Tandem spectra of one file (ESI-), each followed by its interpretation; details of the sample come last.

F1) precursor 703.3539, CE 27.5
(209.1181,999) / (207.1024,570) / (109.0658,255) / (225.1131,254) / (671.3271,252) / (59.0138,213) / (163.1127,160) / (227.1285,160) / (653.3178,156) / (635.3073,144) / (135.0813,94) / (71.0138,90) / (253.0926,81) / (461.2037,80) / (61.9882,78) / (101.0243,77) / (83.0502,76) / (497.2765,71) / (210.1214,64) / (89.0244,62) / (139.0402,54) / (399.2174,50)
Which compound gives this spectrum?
Ion formula probably C34H55O15-.
Assigned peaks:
59.0138 C2H3O2-
71.0138 C3H3O2-
83.0502 C5H7O-
89.0244 C3H5O3-
101.0243 C4H5O3-
109.0658 C7H9O-
135.0813 C9H11O-
139.0402 C7H7O3-
163.1127 C11H15O-
207.1024 C12H15O3-
209.1181 C12H17O3-
225.1131 C12H17O4-
227.1285 C12H19O4-
253.0926 C9H17O8-
461.2037 C21H33O11-
497.2765 C26H41O9-
635.3073 C33H47O12-
653.3178 C33H49O13-

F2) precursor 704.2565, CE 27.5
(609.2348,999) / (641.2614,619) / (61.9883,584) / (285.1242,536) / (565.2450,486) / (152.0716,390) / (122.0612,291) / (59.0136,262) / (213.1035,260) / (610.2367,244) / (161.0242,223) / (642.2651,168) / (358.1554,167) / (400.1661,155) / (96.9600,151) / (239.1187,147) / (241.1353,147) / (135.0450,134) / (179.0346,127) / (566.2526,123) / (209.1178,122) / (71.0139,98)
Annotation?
By mass alone: 152.0716 C8H10NO2-, 122.0612 C7H8NO-, 71.0139 C3H3O2-, 59.0136 C2H3O2-. No formula scored well. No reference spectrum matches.

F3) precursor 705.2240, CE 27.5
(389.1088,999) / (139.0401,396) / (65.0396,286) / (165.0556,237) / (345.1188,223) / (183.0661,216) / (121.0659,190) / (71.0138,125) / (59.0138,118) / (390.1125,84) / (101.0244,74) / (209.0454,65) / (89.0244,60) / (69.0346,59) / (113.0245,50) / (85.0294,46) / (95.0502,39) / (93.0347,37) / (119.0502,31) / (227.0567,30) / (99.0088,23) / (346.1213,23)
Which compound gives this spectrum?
Ion formula probably C30H41O19-.
Assigned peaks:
59.0138 C2H3O2-
65.0396 C5H5-
69.0346 C4H5O-
71.0138 C3H3O2-
85.0294 C4H5O2-
89.0244 C3H5O3-
101.0244 C4H5O3-
113.0245 C5H5O3-
121.0659 C8H9O-
139.0401 C7H7O3-
165.0556 C9H9O3-
183.0661 C9H11O4-
209.0454 C10H9O5-
345.1188 C15H21O9-
389.1088 C16H21O11-

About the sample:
Species named by the depositors: Forsythia viridissima
Instrument: Q Exactive
Dataset: Reference metabolome of Forsythia viridissima, several tissues, redundant spectra removed
